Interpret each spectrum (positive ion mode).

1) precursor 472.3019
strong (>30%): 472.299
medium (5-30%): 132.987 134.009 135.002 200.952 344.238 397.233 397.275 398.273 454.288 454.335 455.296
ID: Tentative composition C26H43NNaO5+. This spectrum alone may not be enough to confirm it. Retention time: 548 s.

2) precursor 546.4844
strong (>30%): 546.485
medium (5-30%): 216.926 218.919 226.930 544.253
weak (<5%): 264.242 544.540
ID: Tentative composition C35H64NO3+. This scan alone may not settle the call. Retention time: 549 s.

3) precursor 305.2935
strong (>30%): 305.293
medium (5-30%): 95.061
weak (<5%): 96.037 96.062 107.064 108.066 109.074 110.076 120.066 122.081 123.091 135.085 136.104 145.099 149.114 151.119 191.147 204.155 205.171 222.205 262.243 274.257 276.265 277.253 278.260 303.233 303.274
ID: Tentative composition C20H37N2+. Retention time: 519 s.
Peaks: 95.061 C5H7N2+ | 123.091 C7H11N2+ | 205.171 C13H21N2+ | 305.293 C20H37N2+ (precursor)

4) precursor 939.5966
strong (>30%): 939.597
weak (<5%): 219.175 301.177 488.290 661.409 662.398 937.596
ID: Tentative composition C51H88O13P+. This scan alone may not settle the call. Retention time: 519 s.
Peaks: 219.175 C15H23O+ | 661.409 C34H62O10P+ | 939.597 C51H88O13P+ (precursor)

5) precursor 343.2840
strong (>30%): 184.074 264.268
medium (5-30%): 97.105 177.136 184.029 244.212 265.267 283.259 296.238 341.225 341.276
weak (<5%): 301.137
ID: Ranked ion formulas (unconfirmed): C21H35N4+ 0.09. Retention time: 531 s.

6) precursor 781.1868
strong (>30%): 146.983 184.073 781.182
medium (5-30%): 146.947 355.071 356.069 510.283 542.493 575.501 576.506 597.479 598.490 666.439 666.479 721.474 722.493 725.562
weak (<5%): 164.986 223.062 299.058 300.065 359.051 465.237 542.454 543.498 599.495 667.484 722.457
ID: Likely siloxane background ion. This scan alone may not settle the call. Retention time: 539 s.

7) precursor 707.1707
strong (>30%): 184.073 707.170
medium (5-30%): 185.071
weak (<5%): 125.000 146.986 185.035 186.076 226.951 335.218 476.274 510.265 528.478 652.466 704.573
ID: Likely siloxane background ion. This scan alone may not settle the call. Retention time: 517 s.

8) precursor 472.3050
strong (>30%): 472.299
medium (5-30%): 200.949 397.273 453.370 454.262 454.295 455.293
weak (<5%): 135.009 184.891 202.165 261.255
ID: Tentative composition C26H43NNaO5+. This scan alone may not settle the call. Retention time: 516 s.

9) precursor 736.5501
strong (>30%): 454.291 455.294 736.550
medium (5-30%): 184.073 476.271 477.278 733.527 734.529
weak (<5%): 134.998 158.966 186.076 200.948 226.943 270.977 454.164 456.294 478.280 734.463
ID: Ion C44H75NNaO6+, likely [M+Na]+ of C44H75NO6; structure open. This scan alone may not settle the call. Retention time: 543 s.
Structure candidates for C44H75NO6 [M+Na]+, most likely first: CCCCCCCCC=CCCCCCCCC(=O)OC1CCC2(C)C(CCC3C2CC(O)C2(C)C(C(C)CCC(=O)NCC(=O)O)CCC32)C1 (in silico), p=0.10 | CCCCCCCCC=CCCCCCCCC(=O)OC1CC2CC(O)CCC2(C)C2CCC3(C)C(C(C)CCC(=O)NCC(=O)O)CCC3C12 (in silico), p=0.03 | not listed, p=0.87
Peaks: 184.073 C10H11NNaO+ | 736.550 C44H75NNaO6+ (precursor)

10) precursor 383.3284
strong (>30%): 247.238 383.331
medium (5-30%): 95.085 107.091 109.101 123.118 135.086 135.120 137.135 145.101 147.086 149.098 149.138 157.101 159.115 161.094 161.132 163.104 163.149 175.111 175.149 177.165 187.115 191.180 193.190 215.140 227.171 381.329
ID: Tentative composition C27H43O+. Retention time: 545 s.

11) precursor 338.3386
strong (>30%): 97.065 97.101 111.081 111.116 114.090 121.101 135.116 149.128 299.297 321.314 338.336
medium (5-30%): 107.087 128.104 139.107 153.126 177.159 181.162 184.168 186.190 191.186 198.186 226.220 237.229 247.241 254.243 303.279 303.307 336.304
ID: Tentative composition C22H44NO+. Much of the strong signal is not assigned to this ion. Retention time: 526 s.

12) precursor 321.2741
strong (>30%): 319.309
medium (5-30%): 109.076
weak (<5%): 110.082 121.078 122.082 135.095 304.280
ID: Tentative composition C19H38NaO2+. This ion alone may not settle the call. Much of the strong signal is not assigned to this ion. Retention time: 525 s.

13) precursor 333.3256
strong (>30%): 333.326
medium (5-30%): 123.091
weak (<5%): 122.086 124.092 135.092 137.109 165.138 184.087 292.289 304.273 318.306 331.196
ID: Ion formula C22H41N2+; adduct and structure open. Retention time: 535 s.

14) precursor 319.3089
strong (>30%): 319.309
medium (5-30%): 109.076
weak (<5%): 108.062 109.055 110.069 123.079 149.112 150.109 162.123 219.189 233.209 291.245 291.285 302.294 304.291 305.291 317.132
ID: Tentative composition C21H39N2+. This scan alone may not settle the call. Retention time: 530 s.
Peaks: 109.076 C6H9N2+ | 319.309 C21H39N2+ (precursor)

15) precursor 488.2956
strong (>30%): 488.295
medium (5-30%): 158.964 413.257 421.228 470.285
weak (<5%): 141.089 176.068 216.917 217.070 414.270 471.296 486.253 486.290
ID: Ion formula C26H43NNaO6+; adduct and structure open. Retention time: 543 s.

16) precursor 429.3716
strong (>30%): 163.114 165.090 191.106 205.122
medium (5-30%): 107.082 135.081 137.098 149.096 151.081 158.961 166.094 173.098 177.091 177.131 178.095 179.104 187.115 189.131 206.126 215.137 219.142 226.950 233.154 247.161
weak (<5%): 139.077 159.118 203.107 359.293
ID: Ion formula C29H49O2+; adduct and structure open. This scan alone may not settle the call. Retention time: 532 s.
Peaks: 135.081 C9H11O+ | 149.096 C10H13O+ | 165.090 C10H13O2+ | 177.091 C11H13O2+ | 191.106 C12H15O2+ | 203.107 C13H15O2+ | 205.122 C13H17O2+ | 233.154 C15H21O2+ | 359.293 C24H39O2+ loss of C5H10

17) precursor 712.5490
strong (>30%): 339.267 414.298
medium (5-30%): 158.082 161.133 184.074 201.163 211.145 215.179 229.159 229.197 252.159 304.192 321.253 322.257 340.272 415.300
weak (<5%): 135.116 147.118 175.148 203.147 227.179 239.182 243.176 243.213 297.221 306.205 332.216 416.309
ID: Tentatively CCCCCC=CCC=CCCCCCCCC(=O)OC1CCC2(C)C(CCC3C2CC(O)C2(C)C(C(C)CCC(=O)NCC(=O)O)CCC32)C1 or a related isomer (C44H73NO6, [M+H]+). Likely class: Steroids and steroid derivatives. Retention time: 525 s.
Structure candidates for C44H73NO6 [M+H]+, most likely first: CCCCCC=CCC=CCCCCCCCC(=O)OC1CCC2(C)C(CCC3C2CC(O)C2(C)C(C(C)CCC(=O)NCC(=O)O)CCC32)C1, p=0.58 | not listed, p=0.42
Peaks: 158.082 C7H12NO3+ | 161.133 C12H17+ | 175.148 C13H19+ | 184.074 C12H10NO+ | 201.163 C15H21+ | 215.179 C16H23+ | 229.159 C16H21O+ | 243.176 C17H23O+ | 252.159 C14H22NO3+ | 304.192 C18H26NO3+ | 306.205 C18H28NO3+ | 339.267 C24H35O+ | 414.298 C26H40NO3+

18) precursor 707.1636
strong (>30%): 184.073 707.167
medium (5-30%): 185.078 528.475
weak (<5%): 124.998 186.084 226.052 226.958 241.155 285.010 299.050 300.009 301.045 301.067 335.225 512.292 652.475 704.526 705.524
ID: Likely siloxane background ion. This scan alone may not settle the call. Retention time: 515 s.

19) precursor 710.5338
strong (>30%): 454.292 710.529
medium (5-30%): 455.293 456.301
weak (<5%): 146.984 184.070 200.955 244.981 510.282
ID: Ion C42H73NNaO6+, likely [M+Na]+ of C42H73NO6; structure open. Likely class: Steroids and steroid derivatives. This scan alone may not settle the call. Retention time: 540 s.
Structure candidates for C42H73NO6 [M+Na]+, most likely first: CCCCCCCCCCCCCCCC(=O)OC1CCC2(C)C(CCC3C2CC(O)C2(C)C(C(C)CCC(=O)NCC(=O)O)CCC32)C1, p=0.29 | CCCCCCCCCCCCCCCC(=O)OC1CCC2(C)C(C1)CC(O)C1C2CCC2(C)C(C(C)CCC(=O)NCC(=O)O)CCC12 (in silico), p=0.08 | CCCCCCCCCCCCCCCC(=O)OC1CC2CC(O)CCC2(C)C2CCC3(C)C(C(C)CCC(=O)NCC(=O)O)CCC3C12 (in silico), p=0.03 | not listed, p=0.60
Peaks: 454.292 C26H41NNaO4+ | 710.529 C42H73NNaO6+ (precursor)

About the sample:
Source given for the study: animalia
MS platform: maXis
Preparation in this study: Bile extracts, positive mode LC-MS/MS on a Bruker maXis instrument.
Method: positive mode LC-MS/MS, maXis
Material: bile
Dataset: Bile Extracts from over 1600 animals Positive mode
